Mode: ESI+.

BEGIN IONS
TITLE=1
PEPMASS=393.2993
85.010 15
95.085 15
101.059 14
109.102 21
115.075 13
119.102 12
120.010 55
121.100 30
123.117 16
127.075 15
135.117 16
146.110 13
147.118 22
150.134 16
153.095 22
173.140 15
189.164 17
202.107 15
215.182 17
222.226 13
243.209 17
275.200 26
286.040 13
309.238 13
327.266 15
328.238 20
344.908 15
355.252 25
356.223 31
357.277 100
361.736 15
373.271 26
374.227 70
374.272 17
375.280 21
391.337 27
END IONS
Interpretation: Tentative composition C24H41O4+. RT 6.4 min.

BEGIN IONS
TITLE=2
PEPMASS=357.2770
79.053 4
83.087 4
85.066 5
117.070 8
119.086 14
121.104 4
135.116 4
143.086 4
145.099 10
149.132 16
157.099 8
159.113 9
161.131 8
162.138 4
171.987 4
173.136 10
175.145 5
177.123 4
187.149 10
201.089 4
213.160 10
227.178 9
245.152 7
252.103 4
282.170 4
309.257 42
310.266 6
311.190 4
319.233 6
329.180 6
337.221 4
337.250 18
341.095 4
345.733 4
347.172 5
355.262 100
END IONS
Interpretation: Tentative composition C24H37O2+. RT 6.3 min.

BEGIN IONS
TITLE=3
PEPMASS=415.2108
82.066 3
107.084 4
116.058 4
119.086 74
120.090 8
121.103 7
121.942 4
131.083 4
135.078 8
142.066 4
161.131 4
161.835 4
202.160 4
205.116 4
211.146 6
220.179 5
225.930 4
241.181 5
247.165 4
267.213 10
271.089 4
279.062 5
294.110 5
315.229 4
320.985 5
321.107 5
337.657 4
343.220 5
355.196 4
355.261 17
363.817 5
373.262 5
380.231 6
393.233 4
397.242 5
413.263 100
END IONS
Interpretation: Tentative composition C24H31O6+. This scan alone may not settle the call. RT 6.5 min.

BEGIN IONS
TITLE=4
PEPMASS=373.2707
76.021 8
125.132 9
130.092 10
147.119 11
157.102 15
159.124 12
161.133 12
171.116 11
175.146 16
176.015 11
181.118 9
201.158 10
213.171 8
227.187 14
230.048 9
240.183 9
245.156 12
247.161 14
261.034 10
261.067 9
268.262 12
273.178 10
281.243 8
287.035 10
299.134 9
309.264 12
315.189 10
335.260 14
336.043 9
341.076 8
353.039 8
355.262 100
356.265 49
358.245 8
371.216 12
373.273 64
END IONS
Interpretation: Tentative composition C24H37O3+. RT 6.4 min.

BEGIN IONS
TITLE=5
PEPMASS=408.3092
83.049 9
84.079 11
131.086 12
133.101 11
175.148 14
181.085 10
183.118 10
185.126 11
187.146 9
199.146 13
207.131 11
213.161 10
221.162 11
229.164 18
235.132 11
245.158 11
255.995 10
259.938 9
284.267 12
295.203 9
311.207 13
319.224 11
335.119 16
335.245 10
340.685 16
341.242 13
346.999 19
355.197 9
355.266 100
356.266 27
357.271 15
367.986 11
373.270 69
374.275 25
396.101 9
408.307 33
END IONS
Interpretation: The ion is C24H42NO4+. RT 6.5 min.

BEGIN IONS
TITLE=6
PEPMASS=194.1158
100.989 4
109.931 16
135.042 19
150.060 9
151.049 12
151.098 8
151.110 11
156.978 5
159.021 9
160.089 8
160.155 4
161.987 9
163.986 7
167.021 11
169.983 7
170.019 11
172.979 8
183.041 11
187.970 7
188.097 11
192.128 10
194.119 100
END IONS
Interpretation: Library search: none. Formula: undetermined. Mass differences fit HNCO to 151.110, C3H9N to 135.042. RT 6.1 min.

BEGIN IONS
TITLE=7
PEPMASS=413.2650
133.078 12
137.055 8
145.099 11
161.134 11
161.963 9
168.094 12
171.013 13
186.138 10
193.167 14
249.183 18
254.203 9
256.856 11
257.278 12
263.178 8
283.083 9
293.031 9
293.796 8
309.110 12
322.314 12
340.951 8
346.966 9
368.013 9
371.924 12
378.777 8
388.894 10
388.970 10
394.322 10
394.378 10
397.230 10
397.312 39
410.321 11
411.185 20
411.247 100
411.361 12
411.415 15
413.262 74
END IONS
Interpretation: Tentative composition C24H38NaO4+. This scan alone may not settle the call. RT 6.4 min.

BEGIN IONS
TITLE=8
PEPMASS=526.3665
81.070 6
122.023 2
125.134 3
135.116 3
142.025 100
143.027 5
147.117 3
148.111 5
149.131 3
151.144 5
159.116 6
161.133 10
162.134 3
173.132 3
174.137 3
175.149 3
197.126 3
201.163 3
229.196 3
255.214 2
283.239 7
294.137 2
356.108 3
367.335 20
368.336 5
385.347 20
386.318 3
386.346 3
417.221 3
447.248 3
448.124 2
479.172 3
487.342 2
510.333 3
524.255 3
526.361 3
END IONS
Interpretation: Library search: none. Formula: undetermined. Mass differences fit C2H8NO4P to 385.347. Small ions: 161.133 C12H17+, 159.116 C12H15+, 81.070 C6H9+. RT 6.4 min.

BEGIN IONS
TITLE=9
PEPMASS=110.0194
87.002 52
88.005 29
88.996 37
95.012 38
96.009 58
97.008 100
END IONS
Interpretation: Reads as magnesium adduct ion (MgC2H7O2Na+). This scan alone may not settle the call. RT 6.3 min.

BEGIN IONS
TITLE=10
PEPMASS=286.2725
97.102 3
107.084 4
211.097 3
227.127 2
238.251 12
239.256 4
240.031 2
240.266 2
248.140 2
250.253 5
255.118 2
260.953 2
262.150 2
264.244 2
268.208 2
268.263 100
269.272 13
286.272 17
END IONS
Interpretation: Tentatively 1-aminoheptadec-3-ene-1,2-diol, CCCCCCCCCCCCCC=CC(O)C(N)O or a related isomer (C17H35NO2, [M+H]+). RT 6.4 min.
Fragment ions: 238.251 C16H32N+ (loss of CH4O2); 250.253 C17H32N+ (loss of 2 H2O); 268.263 C17H34NO+ (loss of H2O); 286.272 C17H36NO2+ precursor

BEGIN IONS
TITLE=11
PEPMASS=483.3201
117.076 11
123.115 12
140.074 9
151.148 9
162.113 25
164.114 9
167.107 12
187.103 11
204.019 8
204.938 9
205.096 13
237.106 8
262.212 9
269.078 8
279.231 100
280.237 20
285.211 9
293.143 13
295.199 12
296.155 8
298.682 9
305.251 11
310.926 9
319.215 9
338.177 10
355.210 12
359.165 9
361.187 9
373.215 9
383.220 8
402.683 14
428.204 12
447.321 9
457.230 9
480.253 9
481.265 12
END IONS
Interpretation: Probably PE-Cer 20:0;O3, C22H47N2O7P, as [M+H]+. This scan alone may not settle the call. RT 6.4 min.
Fragment ions: 123.115 C9H15+; 151.148 C11H19+; 162.113 C7H16NO3+; 167.107 C10H15O2+; 269.078 C9H18O7P+; 373.215 C19H34O5P+

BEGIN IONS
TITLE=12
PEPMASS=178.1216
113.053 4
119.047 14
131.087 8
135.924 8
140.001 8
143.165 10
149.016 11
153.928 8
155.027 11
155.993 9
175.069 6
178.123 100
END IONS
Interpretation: The ion is C11H16NO+. This scan alone may not settle the call. RT 6.4 min.

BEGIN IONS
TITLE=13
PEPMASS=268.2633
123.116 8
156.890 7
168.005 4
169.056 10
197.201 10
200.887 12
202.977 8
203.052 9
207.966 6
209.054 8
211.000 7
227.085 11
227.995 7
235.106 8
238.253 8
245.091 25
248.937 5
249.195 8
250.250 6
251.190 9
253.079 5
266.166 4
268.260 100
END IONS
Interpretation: Tentative composition C17H34NO+. This scan alone may not settle the call. RT 6.4 min.

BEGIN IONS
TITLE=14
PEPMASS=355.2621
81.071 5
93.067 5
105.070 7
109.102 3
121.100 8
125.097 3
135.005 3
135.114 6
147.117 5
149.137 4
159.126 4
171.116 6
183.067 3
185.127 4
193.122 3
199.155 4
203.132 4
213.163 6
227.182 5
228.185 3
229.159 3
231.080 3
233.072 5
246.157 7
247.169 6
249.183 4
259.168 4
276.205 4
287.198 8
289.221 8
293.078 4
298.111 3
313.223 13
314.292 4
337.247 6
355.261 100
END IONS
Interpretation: Tentative composition C24H35O2+. RT 6.5 min.

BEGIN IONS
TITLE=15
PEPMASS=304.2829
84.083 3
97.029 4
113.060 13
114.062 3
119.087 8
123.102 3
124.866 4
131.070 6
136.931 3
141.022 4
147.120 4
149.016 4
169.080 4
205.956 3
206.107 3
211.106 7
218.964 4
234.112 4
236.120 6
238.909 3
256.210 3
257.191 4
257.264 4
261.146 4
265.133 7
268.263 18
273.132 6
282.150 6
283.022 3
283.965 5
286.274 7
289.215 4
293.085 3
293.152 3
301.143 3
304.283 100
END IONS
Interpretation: Tentative composition C17H38NO3+. This scan alone may not settle the call. RT 6.2 min.

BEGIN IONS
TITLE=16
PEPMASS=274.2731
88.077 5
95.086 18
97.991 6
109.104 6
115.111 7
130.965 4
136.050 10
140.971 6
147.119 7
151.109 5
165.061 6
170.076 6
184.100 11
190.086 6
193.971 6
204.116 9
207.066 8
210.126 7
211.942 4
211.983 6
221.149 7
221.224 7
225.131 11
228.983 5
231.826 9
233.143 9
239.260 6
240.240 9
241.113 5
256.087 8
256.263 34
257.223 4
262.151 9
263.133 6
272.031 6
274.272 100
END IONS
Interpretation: Tentative composition C16H36NO2+. RT 6.2 min.

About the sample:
Species: Mus musculus
MS platform: maXis
Preparation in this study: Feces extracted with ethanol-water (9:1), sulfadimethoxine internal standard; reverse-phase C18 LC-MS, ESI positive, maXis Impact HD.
Sample: time: 6 months; extract: ethanol-water (9:1); genotype: wild type; material: feces; method: reverse phase C18, ESI positive, maXis Impact HD; antibiotics: none; health: NASH, obesity; strain: C57Bl/6; treatment: high-fat diet
Dataset: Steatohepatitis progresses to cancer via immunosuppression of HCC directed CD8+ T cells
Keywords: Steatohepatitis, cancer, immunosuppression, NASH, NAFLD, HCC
